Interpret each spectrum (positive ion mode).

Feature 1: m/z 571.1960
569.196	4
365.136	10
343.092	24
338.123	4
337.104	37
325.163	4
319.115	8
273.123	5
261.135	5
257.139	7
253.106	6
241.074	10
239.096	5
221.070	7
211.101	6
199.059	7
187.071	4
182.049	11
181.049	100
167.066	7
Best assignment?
Likely formula C26H34O14 ([M+H]+, ion C26H35O14+). This scan alone may not settle the call. Confidence 0.85. Retention time: 159 s.
Fragment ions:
  325.163 C17H25O6+
  319.115 C17H19O6+
  261.135 C12H21O6+
  257.139 C13H21O5+
  253.106 C13H17O5+
  199.059 C9H11O5+
  181.049 C9H9O4+

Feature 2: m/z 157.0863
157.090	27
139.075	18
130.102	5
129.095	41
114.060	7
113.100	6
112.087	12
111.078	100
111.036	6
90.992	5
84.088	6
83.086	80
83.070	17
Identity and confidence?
The ion is C8H13O3+. This scan alone may not settle the call. Retention time: 157 s.

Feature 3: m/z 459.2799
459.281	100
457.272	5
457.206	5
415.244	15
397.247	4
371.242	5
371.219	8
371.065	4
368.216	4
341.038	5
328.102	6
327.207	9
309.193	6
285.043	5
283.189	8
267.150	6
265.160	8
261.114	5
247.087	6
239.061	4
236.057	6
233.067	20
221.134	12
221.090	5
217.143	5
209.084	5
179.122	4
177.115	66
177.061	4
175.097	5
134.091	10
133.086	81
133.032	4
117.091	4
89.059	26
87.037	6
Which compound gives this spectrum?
Likely decaethylene glycol, OCCOCCOCCOCCOCCOCCOCCOCCOCCOCCO (C20H42O11, [M+H]+). Likely class: Organooxygen compounds. Confidence 0.83. Retention time: 160 s.
Fragment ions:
  459.281 C20H43O11+ precursor
  397.247 C18H37O9+ (piece *CCOCCOCCOCCOCCOCCOCCOCCOCCO)
  309.193 C14H29O7+ (piece *CCOCCOCCOCCOCCOCCOCCO)
  233.067 C9H13O7+
  221.134 C17H17+
  217.143 C11H21O4+
  175.097 C8H15O4+
  133.086 C6H13O3+ (piece *CCOCCOCCO)
  117.091 C6H13O2+
  89.059 C4H9O2+ (piece *CCOCCO)
Chance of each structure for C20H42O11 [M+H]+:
  0.83 decaethylene glycol, OCCOCCOCCOCCOCCOCCOCCOCCOCCOCCO
  0.17 something else

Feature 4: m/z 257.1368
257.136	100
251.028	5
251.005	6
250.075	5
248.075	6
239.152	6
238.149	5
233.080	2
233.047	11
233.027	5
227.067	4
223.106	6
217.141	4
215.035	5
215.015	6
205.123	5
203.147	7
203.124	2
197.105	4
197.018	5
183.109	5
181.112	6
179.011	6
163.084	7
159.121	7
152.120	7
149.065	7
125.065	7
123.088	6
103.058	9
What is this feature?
Tentative composition C13H21O5+. Another ion of the same compound would help confirm this. Retention time: 160 s.

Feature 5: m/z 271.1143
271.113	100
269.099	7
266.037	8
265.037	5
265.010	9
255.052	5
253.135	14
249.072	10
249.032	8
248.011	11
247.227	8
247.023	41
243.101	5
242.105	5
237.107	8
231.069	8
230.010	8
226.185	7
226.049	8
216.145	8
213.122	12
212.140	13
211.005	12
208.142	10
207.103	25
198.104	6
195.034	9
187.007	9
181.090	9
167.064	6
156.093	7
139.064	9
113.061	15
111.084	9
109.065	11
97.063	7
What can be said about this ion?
The ion is C11H20NaO6+. Another ion of the same compound would help confirm this. Retention time: 158 s.

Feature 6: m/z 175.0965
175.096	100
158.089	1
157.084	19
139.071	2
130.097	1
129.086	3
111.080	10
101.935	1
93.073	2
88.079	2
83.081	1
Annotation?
The ion is C8H15O4+. This scan alone may not settle the call. Retention time: 157 s.

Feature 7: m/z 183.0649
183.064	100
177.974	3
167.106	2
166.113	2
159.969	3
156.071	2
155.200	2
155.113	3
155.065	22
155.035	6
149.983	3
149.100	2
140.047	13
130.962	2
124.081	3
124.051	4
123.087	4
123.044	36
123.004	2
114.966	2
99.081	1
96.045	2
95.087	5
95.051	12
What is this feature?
[M+H]+ of C9H10O4; a weak lead is Syringaldehyde, COc1cc(C=O)cc(OC)c1O or something close to it. This scan alone may not settle the call. Confidence 0.59. Retention time: 157 s.
Fragment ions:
  183.064 C9H11O4+ precursor
  155.035 C7H7O4+
  123.044 C7H7O2+
  99.081 C6H11O+
  95.087 C7H11+
  95.051 C6H7O+
Chance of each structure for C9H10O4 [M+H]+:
  0.35 Syringaldehyde, COc1cc(C=O)cc(OC)c1O
  0.03 COC(=O)C12C=CC(CC1)OC2=O
  0.03 COC1=C(OC)C2OC2(C=O)C=C1
  0.59 something else

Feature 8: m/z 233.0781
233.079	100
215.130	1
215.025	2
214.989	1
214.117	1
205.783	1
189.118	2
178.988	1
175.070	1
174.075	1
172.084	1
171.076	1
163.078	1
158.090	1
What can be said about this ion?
Tentative composition C11H14NaO4+. This scan alone may not settle the call. Retention time: 157 s.

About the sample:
Organism: Homo sapiens
Acquired on: maXis
Extract: 80% methanol
Method: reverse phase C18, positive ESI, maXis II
Clinical group: deceased
Treatment: decomposition of donor body outdoors
Material: skin swab
Study: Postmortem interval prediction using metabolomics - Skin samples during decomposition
